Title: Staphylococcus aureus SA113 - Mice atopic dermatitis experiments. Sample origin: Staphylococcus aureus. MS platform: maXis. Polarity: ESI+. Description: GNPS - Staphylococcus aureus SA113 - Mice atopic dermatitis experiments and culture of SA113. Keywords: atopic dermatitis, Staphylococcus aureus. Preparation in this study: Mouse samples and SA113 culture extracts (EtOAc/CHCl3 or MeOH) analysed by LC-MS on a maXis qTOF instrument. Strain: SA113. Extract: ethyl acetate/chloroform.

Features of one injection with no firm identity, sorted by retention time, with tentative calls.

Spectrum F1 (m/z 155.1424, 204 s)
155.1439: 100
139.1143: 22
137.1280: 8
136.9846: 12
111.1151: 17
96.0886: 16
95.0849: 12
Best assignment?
Likely formula C10H18O ([M+H]+, ion C10H19O+).

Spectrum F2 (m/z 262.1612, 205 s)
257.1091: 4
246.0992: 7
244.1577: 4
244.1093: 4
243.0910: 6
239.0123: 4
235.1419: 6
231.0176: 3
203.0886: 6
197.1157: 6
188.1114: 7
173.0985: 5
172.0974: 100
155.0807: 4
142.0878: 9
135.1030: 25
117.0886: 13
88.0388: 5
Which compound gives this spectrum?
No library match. Formula candidates: C12H24NO5+ (46% of fragment height). Small ions: 142.0878 C7H12NO2+.

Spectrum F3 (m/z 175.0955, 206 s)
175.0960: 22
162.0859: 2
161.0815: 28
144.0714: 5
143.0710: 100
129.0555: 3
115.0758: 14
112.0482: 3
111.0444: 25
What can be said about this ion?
Likely Dimethyl adipate, COC(=O)CCCCC(=O)OC (C8H14O4, [M+H]+). (p = 0.81).
Peak assignments: 175.0960 C8H15O4+ precursor; 161.0815 C7H13O4+ (CH2 lost); 143.0710 C7H11O3+ (CH4O lost); 115.0758 C6H11O2+ (C2H4O2 lost); 111.0444 C6H7O2+ (C2H8O2 lost)
Structure candidates for C8H14O4 [M+H]+, most likely first: Dimethyl adipate, COC(=O)CCCCC(=O)OC 0.81; not listed 0.19

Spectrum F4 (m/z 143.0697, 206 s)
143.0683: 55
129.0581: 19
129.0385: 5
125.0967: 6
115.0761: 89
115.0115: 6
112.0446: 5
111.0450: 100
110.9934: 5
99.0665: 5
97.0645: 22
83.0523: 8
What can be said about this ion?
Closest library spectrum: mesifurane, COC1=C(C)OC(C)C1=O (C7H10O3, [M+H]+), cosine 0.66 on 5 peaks; too weak to name it. Formula candidates: C7H11O3+ (53% of fragment height). Under C7H11O3+: assigned ions: 115.0761 C6H11O2+, 111.0450 C6H7O2+, 97.0645 C6H9O+. Losses from the precursor: CO to 115.0761, CH4O to 111.0450, CH2O2 to 97.0645.

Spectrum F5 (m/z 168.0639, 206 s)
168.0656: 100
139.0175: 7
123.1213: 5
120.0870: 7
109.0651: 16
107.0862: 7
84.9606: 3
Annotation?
Best ion formula, uncertain: C8H10NO3+.

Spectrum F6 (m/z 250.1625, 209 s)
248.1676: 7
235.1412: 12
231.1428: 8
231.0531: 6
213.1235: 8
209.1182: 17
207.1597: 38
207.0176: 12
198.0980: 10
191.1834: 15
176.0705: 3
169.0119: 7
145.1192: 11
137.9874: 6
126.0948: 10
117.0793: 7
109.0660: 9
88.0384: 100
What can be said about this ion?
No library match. Formula candidates: C11H24NO5+ (40% of fragment height). Losses from the precursor: HNCO to 207.1597. Small ions: 88.0384 C3H6NO2+.

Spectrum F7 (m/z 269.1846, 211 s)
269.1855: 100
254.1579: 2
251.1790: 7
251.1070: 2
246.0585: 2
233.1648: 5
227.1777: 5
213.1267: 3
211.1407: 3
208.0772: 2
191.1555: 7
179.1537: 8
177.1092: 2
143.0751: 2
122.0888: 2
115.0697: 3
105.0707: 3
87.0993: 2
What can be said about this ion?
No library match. No confident formula. Losses from the precursor: 2 H2O to 233.1648, C2H2O to 227.1777. Small ions: 105.0707 C8H9+.

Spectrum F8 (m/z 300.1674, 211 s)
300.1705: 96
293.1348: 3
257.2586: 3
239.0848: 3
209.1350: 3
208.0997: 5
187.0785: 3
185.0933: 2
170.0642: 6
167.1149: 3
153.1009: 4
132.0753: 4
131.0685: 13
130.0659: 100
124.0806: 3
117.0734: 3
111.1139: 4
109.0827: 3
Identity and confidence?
Best ion formula, uncertain: C17H22N3O2+. (p = 0.60).
Peak assignments: 300.1705 C17H22N3O2+ precursor; 130.0659 C9H8N+ (C8H14N2O2 lost)

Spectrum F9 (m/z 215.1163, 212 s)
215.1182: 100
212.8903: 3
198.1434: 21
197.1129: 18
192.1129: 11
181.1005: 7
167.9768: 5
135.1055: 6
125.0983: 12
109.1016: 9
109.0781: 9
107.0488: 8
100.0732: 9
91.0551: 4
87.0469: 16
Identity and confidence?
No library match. No confident formula. Small ions: 109.1016 C8H13+, 91.0551 C7H7+. Possible markers: 91.0551 (benzyl or tropylium).

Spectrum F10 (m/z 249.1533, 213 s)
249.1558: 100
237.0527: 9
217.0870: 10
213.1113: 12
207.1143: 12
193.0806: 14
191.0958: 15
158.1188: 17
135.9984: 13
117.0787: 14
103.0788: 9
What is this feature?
The ion is C12H22N2NaO2+. Another ion of the same compound would help confirm this.

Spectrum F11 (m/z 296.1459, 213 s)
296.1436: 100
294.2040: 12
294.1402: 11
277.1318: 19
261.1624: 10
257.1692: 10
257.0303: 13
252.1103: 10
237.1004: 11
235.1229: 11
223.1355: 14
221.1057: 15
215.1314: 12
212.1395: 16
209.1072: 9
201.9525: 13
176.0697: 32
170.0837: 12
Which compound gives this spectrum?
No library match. Formula candidates: C15H22NO5+ (49% of fragment height).

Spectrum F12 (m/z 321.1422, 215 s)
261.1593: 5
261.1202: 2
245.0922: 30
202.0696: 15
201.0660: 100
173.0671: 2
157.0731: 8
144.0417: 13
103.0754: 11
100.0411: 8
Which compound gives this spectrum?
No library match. Formula candidates: C16H21N2O5+ (79% of fragment height). Small ions: 100.0411 C4H6NO2+.

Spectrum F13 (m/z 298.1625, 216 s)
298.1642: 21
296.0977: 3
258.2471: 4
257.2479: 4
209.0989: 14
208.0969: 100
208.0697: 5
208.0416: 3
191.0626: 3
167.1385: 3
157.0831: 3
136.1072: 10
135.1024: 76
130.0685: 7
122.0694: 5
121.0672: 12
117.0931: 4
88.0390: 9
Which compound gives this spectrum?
Best ion formula, uncertain: C15H24NO5+. (p = 0.58).
Peak assignments: 298.1642 C15H24NO5+ precursor; 208.0969 C11H14NO3+ (C4H10O2 lost); 135.1024 C6H15O3+ (C9H9NO2 lost); 88.0390 C3H6NO2+

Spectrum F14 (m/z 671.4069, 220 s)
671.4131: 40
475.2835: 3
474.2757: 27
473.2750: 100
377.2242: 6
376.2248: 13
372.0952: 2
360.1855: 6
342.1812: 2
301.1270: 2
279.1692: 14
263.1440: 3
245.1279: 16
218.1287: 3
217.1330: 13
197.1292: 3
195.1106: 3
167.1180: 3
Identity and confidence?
[M+H]+ of C35H54N6O7; a weak lead is CC(C)CC(NC(=O)C(Cc1ccccc1)NC(=O)C1CCCN1C(=O)C1CCCN1C(=O)C(NC(=O)C(N)C(C)C)C(C)C)C(=O)O or something close to it. (p = 0.56).
Peak assignments: 671.4131 C35H55N6O7+ precursor; 377.2242 C24H29N2O2+; 245.1279 C14H17N2O2+; 217.1330 C13H17N2O+
Structure candidates for C35H54N6O7 [M+H]+, most likely first: CC(C)CC(NC(=O)C(Cc1ccccc1)NC(=O)C1CCCN1C(=O)C1CCCN1C(=O)C(NC(=O)C(N)C(C)C)C(C)C)C(=O)O 0.56; CCC(C)C(NC(=O)C(Cc1ccccc1)NC(=O)C1CCCN1C(=O)C1CCCN1C(=O)C(NC(=O)C(N)C(C)C)C(C)C)C(=O)O (in silico) 0.05; not listed 0.39

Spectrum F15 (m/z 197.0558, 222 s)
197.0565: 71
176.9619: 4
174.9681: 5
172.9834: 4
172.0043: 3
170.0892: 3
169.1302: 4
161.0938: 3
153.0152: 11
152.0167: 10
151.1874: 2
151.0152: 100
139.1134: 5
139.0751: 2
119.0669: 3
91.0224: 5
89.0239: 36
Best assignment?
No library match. Formula candidates: C8H9N2O4+ (34% of fragment height); C6H14O5P+ (34% of fragment height). Losses from the precursor: C2H6O to 151.0152.
